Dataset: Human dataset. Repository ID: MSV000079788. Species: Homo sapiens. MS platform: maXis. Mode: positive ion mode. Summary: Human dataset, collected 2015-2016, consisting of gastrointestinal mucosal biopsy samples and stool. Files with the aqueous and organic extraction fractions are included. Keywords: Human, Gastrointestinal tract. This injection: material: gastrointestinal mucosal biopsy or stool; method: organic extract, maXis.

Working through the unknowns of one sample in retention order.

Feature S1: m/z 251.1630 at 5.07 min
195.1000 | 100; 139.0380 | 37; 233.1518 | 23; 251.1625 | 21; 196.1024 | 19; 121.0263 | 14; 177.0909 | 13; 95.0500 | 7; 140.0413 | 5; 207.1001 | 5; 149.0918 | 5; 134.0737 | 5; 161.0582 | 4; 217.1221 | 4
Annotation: Likely formula C15H22O3 ([M+H]+, ion C15H23O3+). This scan alone may not settle the call. (p = 0.76).
Fragment ions: 251.1625 precursor; 233.1518 C15H21O2+ loss of H2O; 217.1221 C14H17O2+ loss of CH6O; 207.1001 C12H15O3+ loss of C3H8; 195.1000 C11H15O3+ loss of C4H8; 177.0909 C11H13O2+ loss of C4H10O; 139.0380 C7H7O3+

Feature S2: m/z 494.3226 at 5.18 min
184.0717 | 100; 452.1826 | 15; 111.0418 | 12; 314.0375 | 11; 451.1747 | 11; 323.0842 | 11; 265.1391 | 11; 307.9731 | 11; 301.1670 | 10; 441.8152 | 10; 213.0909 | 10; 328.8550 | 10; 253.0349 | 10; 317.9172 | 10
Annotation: A weak lead: LPC 16:1, C24H48NO7P, [M+H]+. (p = 0.59).
Fragment ions: 213.0909 C14H13O2+

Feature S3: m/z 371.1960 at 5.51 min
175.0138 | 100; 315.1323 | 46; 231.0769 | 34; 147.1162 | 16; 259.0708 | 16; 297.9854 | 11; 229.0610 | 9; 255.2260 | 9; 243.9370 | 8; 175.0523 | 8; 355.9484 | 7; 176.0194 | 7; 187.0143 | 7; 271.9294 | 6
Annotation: Ion formula probably C19H32O5P+. This scan alone may not settle the call. (p = 0.73).
Fragment ions: 315.1323 C15H24O5P+ loss of C4H8; 259.0708 C11H16O5P+; 231.0769 C10H16O4P+; 229.0610 C10H14O4P+; 187.0143 C7H8O4P+; 175.0138 C6H8O4P+; 147.1162 C11H15+

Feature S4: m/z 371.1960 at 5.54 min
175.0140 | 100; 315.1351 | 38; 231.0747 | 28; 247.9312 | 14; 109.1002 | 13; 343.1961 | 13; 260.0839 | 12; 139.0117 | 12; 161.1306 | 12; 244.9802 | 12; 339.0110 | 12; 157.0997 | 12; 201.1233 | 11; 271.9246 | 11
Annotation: Ion formula probably C19H32O5P+. This scan alone may not settle the call.

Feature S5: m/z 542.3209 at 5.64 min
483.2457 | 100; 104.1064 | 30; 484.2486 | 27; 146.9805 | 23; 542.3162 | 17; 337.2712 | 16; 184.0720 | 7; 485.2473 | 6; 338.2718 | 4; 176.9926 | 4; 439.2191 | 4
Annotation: Likely formula C26H50NO7P ([M+Na]+, ion C26H50NNaO7P+). (p = 0.97).
Fragment ions: 542.3162 precursor; 483.2457 C23H41NaO7P+ loss of C3H9N; 439.2191 C21H37NaO6P+; 146.9805 C2H5NaO4P+; 104.1064 C5H14NO+

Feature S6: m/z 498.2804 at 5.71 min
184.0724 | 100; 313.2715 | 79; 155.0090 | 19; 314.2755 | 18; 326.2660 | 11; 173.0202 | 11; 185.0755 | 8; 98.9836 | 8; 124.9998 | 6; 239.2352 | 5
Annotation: A weak lead: LPS 16:0, C22H44NO9P, [M+H]+. (p = 0.56).
Fragment ions: 326.2660 C19H36NO3+; 313.2715 C19H37O3+; 239.2352 C16H31O+; 173.0202 C3H10O6P+; 155.0090 C3H8O5P+; 124.9998 C2H6O4P+; 98.9836 H4O4P+

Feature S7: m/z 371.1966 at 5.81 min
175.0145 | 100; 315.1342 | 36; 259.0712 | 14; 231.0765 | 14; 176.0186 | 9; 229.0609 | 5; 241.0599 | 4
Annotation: Likely formula C19H31O5P ([M+H]+, ion C19H32O5P+). (p = 0.75).
Fragment ions: 315.1342 C15H24O5P+ loss of C4H8; 259.0712 C11H16O5P+; 241.0599 C11H14O4P+; 231.0765 C10H16O4P+; 229.0609 C10H14O4P+; 175.0145 C6H8O4P+
Possible structures for C19H31O5P [M+H]+ (probability): CC1(CO)COP(=O)(Oc2ccc(C(C)(C)C)cc2C(C)(C)C)OC1 (in silico), p=0.15; something else, p=0.85

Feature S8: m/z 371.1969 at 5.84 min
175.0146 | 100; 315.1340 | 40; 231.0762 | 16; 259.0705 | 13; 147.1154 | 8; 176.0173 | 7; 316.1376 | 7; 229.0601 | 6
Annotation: Likely formula C19H31O5P ([M+H]+, ion C19H32O5P+). (p = 0.75).
Fragment ions: 315.1340 C15H24O5P+ loss of C4H8; 259.0705 C11H16O5P+; 231.0762 C10H16O4P+; 229.0601 C10H14O4P+; 175.0146 C6H8O4P+; 147.1154 C11H15+
Possible structures for C19H31O5P [M+H]+ (probability): CC1(CO)COP(=O)(Oc2ccc(C(C)(C)C)cc2C(C)(C)C)OC1 (in silico), p=0.15; something else, p=0.85

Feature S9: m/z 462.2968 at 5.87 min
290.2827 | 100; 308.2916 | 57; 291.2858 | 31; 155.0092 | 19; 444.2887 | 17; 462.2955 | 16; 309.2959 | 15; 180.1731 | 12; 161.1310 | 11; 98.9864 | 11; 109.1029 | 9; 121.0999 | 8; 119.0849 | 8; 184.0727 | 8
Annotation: Likely the lipid LPE O-18:3 (C23H44NO6P, [M+H]+). (p = 0.82).
Fragment ions: 462.2955 precursor; 308.2916 C20H38NO+; 290.2827 C20H36N+; 180.1731 C12H22N+; 161.1310 C12H17+; 155.0092 C3H8O5P+; 121.0999 C9H13+; 119.0849 C9H11+

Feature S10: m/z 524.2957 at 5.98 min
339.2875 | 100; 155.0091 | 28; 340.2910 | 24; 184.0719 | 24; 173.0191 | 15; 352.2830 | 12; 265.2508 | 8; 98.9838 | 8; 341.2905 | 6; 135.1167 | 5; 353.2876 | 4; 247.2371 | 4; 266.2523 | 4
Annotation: A weak lead: LPS 18:1, C24H46NO9P, [M+H]+. (p = 0.65).
Fragment ions: 352.2830 C21H38NO3+; 339.2875 C21H39O3+; 265.2508 C18H33O+; 173.0191 C3H10O6P+; 155.0091 C3H8O5P+; 135.1167 C10H15+; 98.9838 H4O4P+

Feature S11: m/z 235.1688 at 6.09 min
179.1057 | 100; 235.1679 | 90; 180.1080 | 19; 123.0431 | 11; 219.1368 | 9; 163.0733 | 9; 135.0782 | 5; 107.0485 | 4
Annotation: [M+H]+ of C15H22O2, probably 3,5-Ditert-butyl-4-hydroxybenzaldehyde, CC(C)(C)c1cc(C=O)cc(C(C)(C)C)c1O. (p = 0.88).
Fragment ions: 235.1679 precursor; 219.1368 C14H19O2+ loss of CH4; 179.1057 C11H15O2+ (piece *c1cc(C=O)cc(C(C)(C)C)c1O); 123.0431 C7H7O2+; 107.0485 C7H7O+
Possible structures for C15H22O2 [M+H]+ (probability): 3,5-Ditert-butyl-4-hydroxybenzaldehyde, CC(C)(C)c1cc(C=O)cc(C(C)(C)C)c1O, p=0.88; 3,5-Di-tert-butylsalicylaldehyde, CC(C)(C)c1cc(C=O)c(O)c(C(C)(C)C)c1, p=0.05; something else, p=0.07

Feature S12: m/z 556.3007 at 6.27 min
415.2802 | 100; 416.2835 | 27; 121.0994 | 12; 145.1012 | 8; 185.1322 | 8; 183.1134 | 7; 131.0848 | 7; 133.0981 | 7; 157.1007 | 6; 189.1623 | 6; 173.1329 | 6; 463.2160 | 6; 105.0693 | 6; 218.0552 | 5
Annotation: Ion formula probably C28H47NO8P+.

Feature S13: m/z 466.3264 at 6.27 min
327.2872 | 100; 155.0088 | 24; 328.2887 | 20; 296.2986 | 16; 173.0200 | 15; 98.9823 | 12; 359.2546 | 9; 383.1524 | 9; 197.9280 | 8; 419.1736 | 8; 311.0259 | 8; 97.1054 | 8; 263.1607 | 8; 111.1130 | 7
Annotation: Ion formula probably C23H49NO6P+. (p = 0.80).
Fragment ions: 327.2872 C20H39O3+; 173.0200 C3H10O6P+; 155.0088 C3H8O5P+

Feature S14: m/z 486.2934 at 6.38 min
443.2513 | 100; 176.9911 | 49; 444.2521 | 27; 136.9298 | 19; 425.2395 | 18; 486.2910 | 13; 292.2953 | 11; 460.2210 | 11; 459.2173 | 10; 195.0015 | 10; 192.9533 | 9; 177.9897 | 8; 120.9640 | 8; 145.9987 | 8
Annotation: Likely the lipid LPE O-18:2 (C23H46NO6P, [M+Na]+). (p = 0.76).
Fragment ions: 486.2910 precursor; 443.2513 C21H41NaO6P+ loss of C2H5N; 425.2395 C21H39NaO5P+ loss of C2H7NO; 292.2953 C18H39NNa+; 195.0015 C3H9NaO6P+; 177.9897 C4H5NO5P+; 176.9911 C3H7NaO5P+; 145.9987 C4H5NO3P+

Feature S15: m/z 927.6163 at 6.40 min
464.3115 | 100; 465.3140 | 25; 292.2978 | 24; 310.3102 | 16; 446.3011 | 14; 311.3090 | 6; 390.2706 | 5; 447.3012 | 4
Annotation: Ion formula probably C46H93N2O12P2+. (p = 0.53).
Fragment ions: 310.3102 C20H40NO+; 292.2978 C20H38N+

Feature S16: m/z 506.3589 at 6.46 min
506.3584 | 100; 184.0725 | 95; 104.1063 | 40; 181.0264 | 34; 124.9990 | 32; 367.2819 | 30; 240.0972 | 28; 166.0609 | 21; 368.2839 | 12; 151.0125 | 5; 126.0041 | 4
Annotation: A weak lead: LPC O-18:2, C26H52NO6P, [M+H]+. (p = 0.66).
Fragment ions: 506.3584 precursor; 240.0972 C8H19NO5P+; 166.0609 C5H13NO3P+; 124.9990 C2H6O4P+; 104.1063 C5H14NO+

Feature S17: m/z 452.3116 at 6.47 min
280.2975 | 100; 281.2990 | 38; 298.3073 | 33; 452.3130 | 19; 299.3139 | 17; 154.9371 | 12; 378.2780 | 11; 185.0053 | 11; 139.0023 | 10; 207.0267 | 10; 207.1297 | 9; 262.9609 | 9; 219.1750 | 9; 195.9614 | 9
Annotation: Ion formula probably C22H47NO6P+. (p = 0.56).
Fragment ions: 452.3130 precursor; 298.3073 C19H40NO+; 280.2975 C19H38N+

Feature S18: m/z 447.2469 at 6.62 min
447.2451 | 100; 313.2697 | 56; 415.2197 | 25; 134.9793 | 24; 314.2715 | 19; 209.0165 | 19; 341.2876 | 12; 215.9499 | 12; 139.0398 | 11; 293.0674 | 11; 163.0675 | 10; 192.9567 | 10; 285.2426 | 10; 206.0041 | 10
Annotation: Ion formula probably C20H41NaO7P+. This scan alone may not settle the call.

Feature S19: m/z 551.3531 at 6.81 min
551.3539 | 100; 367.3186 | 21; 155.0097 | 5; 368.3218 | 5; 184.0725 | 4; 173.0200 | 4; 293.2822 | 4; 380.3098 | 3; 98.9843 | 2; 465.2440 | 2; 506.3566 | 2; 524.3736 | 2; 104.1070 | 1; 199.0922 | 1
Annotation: Ion formula probably C29H52NaO8+. This ion alone may not settle the call. (p = 0.62).
Fragment ions: 551.3539 precursor; 465.2440 C23H38NaO8+ loss of C6H14; 293.2822 C20H37O+; 199.0922 C8H16NaO4+

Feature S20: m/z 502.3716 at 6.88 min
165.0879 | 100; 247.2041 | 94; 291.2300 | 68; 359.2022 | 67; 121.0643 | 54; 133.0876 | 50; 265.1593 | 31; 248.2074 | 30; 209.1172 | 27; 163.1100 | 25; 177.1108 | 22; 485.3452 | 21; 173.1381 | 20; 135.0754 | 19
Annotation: Ion formula C27H52NO7+; adduct and structure open. Much of the strong signal is not assigned to this ion.

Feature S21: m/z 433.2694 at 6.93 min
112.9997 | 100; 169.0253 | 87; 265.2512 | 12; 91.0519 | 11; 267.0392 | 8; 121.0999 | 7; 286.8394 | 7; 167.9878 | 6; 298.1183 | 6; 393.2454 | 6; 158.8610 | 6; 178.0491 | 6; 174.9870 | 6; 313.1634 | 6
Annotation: Ion formula probably C22H42O6P+. (p = 0.82).
Fragment ions: 265.2512 C18H33O+; 169.0253 C4H10O5P+; 121.0999 C9H13+; 112.9997 CH6O4P+
Possible structures (probability): CCCCCCCCC=CCCCCCCCC(=O)OCC1COP(=O)(OC)O1 as [M+H]+, p=0.36; (2-methoxy-3-phosphonooxypropyl) (Z)-octadec-9-enoate, CCCCCCCCC=CCCCCCCCC(=O)OCC(COP(=O)(O)O)OC as [M+H-H2O]+, p=0.05; something else, p=0.59

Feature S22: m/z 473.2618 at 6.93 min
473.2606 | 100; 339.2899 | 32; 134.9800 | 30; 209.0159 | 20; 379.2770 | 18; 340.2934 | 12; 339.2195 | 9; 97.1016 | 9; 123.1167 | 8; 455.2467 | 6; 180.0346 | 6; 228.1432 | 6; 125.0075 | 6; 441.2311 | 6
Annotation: Ion formula probably C22H43NaO7P+.

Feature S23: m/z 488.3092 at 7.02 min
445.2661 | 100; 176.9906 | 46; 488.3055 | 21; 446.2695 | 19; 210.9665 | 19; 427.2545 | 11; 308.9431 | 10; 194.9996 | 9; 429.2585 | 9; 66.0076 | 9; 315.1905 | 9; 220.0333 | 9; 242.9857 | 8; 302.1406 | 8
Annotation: A weak lead: LPE O-18:1, C23H48NO6P, [M+Na]+. (p = 0.66).
Fragment ions: 488.3055 precursor; 445.2661 C21H43NaO6P+ loss of C2H5N; 427.2545 C21H41NaO5P+ loss of C2H7NO; 315.1905 C13H32O6P+; 220.0333 C5H12NNaO5P+; 176.9906 C3H7NaO5P+

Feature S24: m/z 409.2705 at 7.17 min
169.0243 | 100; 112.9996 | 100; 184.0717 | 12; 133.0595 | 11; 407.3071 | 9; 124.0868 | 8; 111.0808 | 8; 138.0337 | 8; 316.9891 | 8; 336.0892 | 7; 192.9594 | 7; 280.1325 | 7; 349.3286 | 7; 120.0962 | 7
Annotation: Fragments with one fitting formula: 111.0808 C7H11O+. No formula scored well. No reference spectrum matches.

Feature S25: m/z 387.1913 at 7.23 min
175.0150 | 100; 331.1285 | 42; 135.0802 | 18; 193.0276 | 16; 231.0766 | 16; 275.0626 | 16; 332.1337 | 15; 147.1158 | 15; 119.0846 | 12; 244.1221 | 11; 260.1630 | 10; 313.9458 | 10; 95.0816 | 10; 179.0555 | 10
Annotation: Ion formula probably C21H27N2O5+. This scan alone may not settle the call. (p = 0.77).
Fragment ions: 331.1285 C17H19N2O5+ loss of C4H8; 260.1630 C16H22NO2+; 244.1221 C19H16+•; 231.0766 C12H11N2O3+; 147.1158 C11H15+; 135.0802 C9H11O+; 119.0846 C9H11+

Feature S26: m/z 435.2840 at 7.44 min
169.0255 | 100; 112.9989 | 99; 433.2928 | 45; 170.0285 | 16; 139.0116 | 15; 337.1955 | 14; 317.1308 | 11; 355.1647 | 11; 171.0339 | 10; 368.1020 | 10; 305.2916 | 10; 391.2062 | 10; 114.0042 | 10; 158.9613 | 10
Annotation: Ion formula probably C22H44O6P+. This scan alone may not settle the call. (p = 0.72).
Fragment ions: 169.0255 C4H10O5P+; 112.9989 CH6O4P+
Possible structures (probability): CCCCCCCCCCCCCCCCCC(=O)OCC(O)COP(=O)(O)OC as [M+H-H2O]+, p=0.15; (4-octadecanoyloxy-3-oxobutyl)phosphonic acid, CCCCCCCCCCCCCCCCCC(=O)OCC(=O)CCP(=O)(O)O as [M+H]+, p=0.04; something else, p=0.81

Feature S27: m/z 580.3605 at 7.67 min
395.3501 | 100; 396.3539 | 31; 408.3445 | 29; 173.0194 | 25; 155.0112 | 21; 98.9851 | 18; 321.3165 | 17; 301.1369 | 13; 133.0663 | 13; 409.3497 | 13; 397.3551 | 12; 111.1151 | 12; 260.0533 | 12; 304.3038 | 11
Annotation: Likely the lipid LPS 22:1 (C28H54NO9P, [M+H]+). (p = 0.76).
Fragment ions: 408.3445 C25H46NO3+; 395.3501 C25H47O3+; 173.0194 C3H10O6P+

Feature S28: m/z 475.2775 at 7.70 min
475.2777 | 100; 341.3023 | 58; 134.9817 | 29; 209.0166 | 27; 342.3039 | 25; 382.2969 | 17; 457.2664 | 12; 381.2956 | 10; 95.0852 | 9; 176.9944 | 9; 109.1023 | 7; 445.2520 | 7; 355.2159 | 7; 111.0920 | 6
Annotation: Tentatively CCCCCCCCCCCCCCCCCC(=O)OCC(O)COP(=O)(O)OC or a related isomer (C22H45O7P, [M+Na]+). Likely class: Glycerophospholipids. (p = 0.67).
Fragment ions: 475.2777 precursor; 457.2664 C22H43NaO6P+ loss of H2O; 381.2956 C21H42NaO4+ loss of CH3O3P; 341.3023 C21H41O3+; 209.0166 C4H11NaO6P+; 134.9817 CH5NaO4P+; 95.0852 C7H11+
Possible structures for C22H45O7P [M+Na]+ (probability): CCCCCCCCCCCCCCCCCC(=O)OCC(O)COP(=O)(O)OC, p=0.67; CCCCCCCCCCCCCCCCCC(=O)OC(CO)COP(=O)(O)OC (in silico), p=0.03; something else, p=0.30

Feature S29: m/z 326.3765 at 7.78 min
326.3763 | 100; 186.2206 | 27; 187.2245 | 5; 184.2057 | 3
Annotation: Tentatively Didecyl-dimethylammonium, CCCCCCCCCC[N+](C)(C)CCCCCCCCCC or a related isomer (C22H48N, [M]+). This scan alone may not settle the call. (p = 0.52).
Fragment ions: 326.3763 precursor; 186.2206 C12H28N+; 184.2057 C12H26N+
Possible structures for C22H48N [M]+ (probability): Didecyl-dimethylammonium, CCCCCCCCCC[N+](C)(C)CCCCCCCCCC, p=0.52; something else, p=0.48
